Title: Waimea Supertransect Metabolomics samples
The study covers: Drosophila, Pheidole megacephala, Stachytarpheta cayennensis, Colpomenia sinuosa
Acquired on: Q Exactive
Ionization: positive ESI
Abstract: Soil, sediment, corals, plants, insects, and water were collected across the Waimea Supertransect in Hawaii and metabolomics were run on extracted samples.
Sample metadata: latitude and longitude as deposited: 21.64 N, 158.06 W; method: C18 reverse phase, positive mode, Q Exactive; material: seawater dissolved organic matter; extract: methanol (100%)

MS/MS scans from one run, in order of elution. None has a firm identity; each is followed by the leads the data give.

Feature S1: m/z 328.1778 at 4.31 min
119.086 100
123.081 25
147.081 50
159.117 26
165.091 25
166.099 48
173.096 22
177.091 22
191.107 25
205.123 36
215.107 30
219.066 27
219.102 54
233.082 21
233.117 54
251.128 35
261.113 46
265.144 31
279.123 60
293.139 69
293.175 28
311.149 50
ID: Likely metal adduct ion. Confidence 0.61.

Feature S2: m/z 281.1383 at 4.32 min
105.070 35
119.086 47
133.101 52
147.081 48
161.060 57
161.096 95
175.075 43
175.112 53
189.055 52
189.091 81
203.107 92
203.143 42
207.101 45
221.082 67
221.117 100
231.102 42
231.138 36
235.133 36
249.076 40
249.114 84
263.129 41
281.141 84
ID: The ion is C15H21O5+. Confidence 1.00.
Peaks: 105.070 C8H9+ | 119.086 C9H11+ | 133.101 C10H13+ | 147.081 C10H11O+ | 161.060 C10H9O2+ | 161.096 C11H13O+ | 175.075 C11H11O2+ | 175.112 C12H15O+ | 189.091 C12H13O2+ (C3H8O3 lost) | 203.107 C13H15O2+ (C2H6O3 lost) | 203.143 C14H19O+ (CH2O4 lost) | 221.082 C12H13O4+ (C3H8O lost) | 231.102 C14H15O3+ (CH6O2 lost) | 249.114 C14H17O4+ (CH4O lost) | 263.129 C15H19O4+ (H2O lost) | 281.141 C15H21O5+ (precursor)

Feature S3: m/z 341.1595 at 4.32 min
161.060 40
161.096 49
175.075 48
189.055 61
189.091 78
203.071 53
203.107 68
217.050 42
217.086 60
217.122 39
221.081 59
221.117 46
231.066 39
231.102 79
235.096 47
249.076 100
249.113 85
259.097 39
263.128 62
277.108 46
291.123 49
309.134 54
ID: Ion C17H25O7+, likely [M+H]+ of C17H24O7; structure open. Confidence 0.94.
Peaks: 161.060 C10H9O2+ | 161.096 C11H13O+ | 175.075 C11H11O2+ | 189.091 C12H13O2+ | 203.107 C13H15O2+ | 217.122 C14H17O2+ | 221.081 C12H13O4+ | 231.102 C14H15O3+ | 249.113 C14H17O4+ (C3H8O3 lost) | 259.097 C15H15O4+ (C2H10O3 lost) | 263.128 C15H19O4+ (C2H6O3 lost) | 277.108 C15H17O5+ (C2H8O2 lost) | 291.123 C16H19O5+ (CH6O2 lost) | 309.134 C16H21O6+ (CH4O lost)

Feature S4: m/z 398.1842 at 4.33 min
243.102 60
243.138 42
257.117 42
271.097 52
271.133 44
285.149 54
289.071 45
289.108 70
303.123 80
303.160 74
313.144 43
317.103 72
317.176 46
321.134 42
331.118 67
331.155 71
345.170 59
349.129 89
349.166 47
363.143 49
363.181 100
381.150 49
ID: Ion C19H28NO8+, likely [M+NH4]+ of C19H24O8; structure open. Confidence 0.95.
Peaks: 243.138 C16H19O2+ | 257.117 C16H17O3+ | 271.097 C16H15O4+ | 271.133 C17H19O3+ | 285.149 C18H21O3+ | 289.108 C16H17O5+ | 303.123 C17H19O5+ (C2H9NO3 lost) | 303.160 C18H23O4+ (CH5NO4 lost) | 317.103 C17H17O6+ (C2H11NO2 lost) | 321.134 C17H21O6+ (C2H7NO2 lost) | 331.118 C18H19O6+ (CH9NO2 lost) | 349.129 C18H21O7+ (CH7NO lost)

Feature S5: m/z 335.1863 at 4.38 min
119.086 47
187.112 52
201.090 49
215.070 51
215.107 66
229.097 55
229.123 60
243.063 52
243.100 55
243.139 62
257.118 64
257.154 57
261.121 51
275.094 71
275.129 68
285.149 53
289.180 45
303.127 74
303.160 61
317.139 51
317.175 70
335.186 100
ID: Ion formula probably C19H27O5+. Confidence 0.81.
Peaks: 119.086 C9H11+ | 187.112 C13H15O+ | 215.107 C14H15O2+ | 229.123 C15H17O2+ | 243.139 C16H19O2+ (C3H8O3 lost) | 257.118 C16H17O3+ (C3H10O2 lost) | 257.154 C17H21O2+ (C2H6O3 lost) | 275.129 C16H19O4+ (C3H8O lost) | 285.149 C18H21O3+ (CH6O2 lost) | 289.180 C18H25O3+ (CH2O2 lost) | 303.160 C18H23O4+ (CH4O lost) | 317.175 C19H25O4+ (H2O lost) | 335.186 C19H27O5+ (precursor)

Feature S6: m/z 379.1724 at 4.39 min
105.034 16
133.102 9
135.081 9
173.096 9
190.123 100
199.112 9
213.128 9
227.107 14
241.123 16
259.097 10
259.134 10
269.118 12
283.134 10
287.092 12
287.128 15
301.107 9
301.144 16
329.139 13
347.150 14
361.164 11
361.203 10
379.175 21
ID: Ion C20H27O7+, likely [M+H]+ of C20H26O7; structure open. Confidence 0.94.
Peaks: 105.034 C7H5O+ | 133.102 C10H13+ | 135.081 C9H11O+ | 173.096 C12H13O+ | 199.112 C14H15O+ | 213.128 C15H17O+ | 227.107 C15H15O2+ | 241.123 C16H17O2+ | 259.097 C15H15O4+ | 259.134 C16H19O3+ | 269.118 C17H17O3+ | 283.134 C18H19O3+ (C2H8O4 lost) | 287.128 C17H19O4+ (C3H8O3 lost) | 301.107 C17H17O5+ (C3H10O2 lost) | 301.144 C18H21O4+ (C2H6O3 lost) | 329.139 C19H21O5+ (CH6O2 lost) | 347.150 C19H23O6+ (CH4O lost) | 361.164 C20H25O6+ (H2O lost) | 379.175 C20H27O7+ (precursor)

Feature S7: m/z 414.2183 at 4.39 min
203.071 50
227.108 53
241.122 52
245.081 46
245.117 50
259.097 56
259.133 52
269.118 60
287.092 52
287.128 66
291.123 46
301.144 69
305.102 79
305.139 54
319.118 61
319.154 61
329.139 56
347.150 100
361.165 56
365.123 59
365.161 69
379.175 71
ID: Probably not a sample metabolite as such: calcium adduct ion, CaC16H39N2O5Cl+. Confidence 0.52.

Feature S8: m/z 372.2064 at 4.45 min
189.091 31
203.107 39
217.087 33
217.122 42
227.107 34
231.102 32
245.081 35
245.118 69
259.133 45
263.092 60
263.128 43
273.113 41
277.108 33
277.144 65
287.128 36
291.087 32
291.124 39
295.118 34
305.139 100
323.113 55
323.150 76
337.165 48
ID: Probably not a sample metabolite as such: calcium adduct ion, CaC17H34NO5+. Confidence 0.65.
